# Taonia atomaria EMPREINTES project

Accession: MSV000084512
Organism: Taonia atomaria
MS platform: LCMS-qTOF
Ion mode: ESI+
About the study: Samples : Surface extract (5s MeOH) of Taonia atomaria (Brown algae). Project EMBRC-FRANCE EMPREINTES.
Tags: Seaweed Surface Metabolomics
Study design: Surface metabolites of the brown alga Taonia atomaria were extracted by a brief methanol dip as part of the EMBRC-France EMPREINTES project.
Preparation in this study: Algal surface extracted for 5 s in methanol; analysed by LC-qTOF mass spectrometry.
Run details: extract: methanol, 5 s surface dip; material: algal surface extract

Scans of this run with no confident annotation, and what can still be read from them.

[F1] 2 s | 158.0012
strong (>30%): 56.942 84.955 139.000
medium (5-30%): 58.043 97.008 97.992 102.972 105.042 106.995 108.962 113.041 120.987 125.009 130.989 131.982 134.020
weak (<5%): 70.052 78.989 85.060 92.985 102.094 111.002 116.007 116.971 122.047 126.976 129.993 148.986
Reads as calcium adduct ion (CaC6H7ONa+). This scan alone may not settle the call.

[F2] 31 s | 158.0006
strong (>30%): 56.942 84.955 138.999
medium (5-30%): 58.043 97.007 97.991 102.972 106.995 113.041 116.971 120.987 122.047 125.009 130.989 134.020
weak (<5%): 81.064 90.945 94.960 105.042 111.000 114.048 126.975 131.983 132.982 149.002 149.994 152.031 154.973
Reads as calcium adduct ion (CaC6H7ONa+). This scan alone may not settle the call.

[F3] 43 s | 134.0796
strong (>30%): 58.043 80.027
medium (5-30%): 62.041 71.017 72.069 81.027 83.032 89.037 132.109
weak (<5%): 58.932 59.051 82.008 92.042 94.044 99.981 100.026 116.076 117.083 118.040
Ion formula probably C5H12NO3+. Some main peaks are unassigned, so the spectrum may be mixed.

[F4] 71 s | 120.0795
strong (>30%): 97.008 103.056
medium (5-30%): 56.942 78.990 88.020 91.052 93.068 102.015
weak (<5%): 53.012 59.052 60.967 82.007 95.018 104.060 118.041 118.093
Ion formula probably C8H10N+. This scan alone may not settle the call. Some main peaks are unassigned, so the spectrum may be mixed.

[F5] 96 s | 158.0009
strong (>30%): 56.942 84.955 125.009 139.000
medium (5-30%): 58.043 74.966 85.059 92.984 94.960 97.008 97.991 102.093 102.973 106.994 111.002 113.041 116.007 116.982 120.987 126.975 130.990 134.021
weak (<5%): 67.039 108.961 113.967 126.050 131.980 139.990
Reads as calcium adduct ion (CaC6H7ONa+). This scan alone may not settle the call.

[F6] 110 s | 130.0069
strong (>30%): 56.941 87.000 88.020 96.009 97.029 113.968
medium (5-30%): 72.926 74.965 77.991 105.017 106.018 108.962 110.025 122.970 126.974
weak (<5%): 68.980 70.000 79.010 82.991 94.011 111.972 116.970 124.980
No confident formula. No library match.

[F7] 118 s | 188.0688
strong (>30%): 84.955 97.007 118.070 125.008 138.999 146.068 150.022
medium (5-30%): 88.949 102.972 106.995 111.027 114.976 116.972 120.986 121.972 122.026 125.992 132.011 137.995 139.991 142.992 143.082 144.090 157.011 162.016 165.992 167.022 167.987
Ion formula probably C11H10NO2+. This ion alone may not settle the call. Some main peaks are unassigned, so the spectrum may be mixed.

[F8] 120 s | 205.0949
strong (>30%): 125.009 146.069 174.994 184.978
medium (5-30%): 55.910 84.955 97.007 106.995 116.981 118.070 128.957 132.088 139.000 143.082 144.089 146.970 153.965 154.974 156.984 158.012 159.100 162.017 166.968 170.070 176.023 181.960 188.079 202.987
Likely formula C11H12N2O2 ([M+H]+, ion C11H13N2O2+). Some main peaks are unassigned, so the spectrum may be mixed.

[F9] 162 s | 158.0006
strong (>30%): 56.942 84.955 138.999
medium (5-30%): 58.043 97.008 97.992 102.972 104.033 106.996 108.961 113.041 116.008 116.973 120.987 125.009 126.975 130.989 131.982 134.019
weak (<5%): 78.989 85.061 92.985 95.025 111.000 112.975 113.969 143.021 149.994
Reads as calcium adduct ion (CaC6H7ONa+). This scan alone may not settle the call.

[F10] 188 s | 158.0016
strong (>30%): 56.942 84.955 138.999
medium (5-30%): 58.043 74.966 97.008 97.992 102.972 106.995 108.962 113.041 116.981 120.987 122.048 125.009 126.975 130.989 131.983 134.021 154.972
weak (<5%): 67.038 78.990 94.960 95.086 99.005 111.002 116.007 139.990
Reads as calcium adduct ion (CaC6H7ONa+). This scan alone may not settle the call.

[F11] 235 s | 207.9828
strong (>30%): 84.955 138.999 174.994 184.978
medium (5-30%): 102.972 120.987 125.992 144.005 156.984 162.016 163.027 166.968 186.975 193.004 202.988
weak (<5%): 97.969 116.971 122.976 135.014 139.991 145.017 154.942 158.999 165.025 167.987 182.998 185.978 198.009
Reads as inorganic or metal-containing ion. This scan alone may not settle the call.

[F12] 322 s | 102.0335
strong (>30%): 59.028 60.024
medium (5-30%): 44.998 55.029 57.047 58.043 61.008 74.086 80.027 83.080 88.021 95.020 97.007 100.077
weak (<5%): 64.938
Precursor loses C2H2O to 60.024, HNCO to 59.028. No confident formula. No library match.

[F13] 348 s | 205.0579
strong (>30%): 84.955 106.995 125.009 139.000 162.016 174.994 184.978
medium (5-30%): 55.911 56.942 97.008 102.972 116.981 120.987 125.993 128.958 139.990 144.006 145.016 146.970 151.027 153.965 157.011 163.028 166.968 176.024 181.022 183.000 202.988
Ion formula probably C6H15NaO4P+. This ion alone may not settle the call. Some main peaks are unassigned, so the spectrum may be mixed.

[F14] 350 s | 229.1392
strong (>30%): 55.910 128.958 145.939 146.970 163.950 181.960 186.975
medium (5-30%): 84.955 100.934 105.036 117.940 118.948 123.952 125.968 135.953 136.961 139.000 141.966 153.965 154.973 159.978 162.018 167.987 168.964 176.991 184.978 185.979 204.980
Reads as inorganic or metal-containing ion. This scan alone may not settle the call.

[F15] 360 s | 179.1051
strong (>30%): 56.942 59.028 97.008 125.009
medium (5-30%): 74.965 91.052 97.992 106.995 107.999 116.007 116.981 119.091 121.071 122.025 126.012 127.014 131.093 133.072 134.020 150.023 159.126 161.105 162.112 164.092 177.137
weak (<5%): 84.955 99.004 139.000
Ion formula C11H15O2+; adduct and structure open. This scan alone may not settle the call. Some main peaks are unassigned, so the spectrum may be mixed.

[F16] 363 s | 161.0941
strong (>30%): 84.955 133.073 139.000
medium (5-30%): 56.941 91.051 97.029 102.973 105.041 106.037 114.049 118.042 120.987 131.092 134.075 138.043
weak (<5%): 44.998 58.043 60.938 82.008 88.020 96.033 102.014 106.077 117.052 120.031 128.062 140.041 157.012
Ion formula probably C11H13O+. This scan alone may not settle the call. Some main peaks are unassigned, so the spectrum may be mixed.

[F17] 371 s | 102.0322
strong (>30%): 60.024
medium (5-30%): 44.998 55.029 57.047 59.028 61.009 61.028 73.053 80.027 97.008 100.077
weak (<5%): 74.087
Precursor loses HNCO to 59.028. No confident formula. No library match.

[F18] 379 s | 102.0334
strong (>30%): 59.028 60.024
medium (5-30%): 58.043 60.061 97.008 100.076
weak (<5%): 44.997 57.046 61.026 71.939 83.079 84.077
Precursor loses C2H2O to 60.024, HNCO to 59.028. No confident formula. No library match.

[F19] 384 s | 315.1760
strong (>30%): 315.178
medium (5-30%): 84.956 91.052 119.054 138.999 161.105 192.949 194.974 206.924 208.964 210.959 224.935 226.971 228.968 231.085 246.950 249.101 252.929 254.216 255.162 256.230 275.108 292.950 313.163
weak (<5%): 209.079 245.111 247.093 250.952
Ion formula probably C14H28NaO6+. This scan alone may not settle the call.
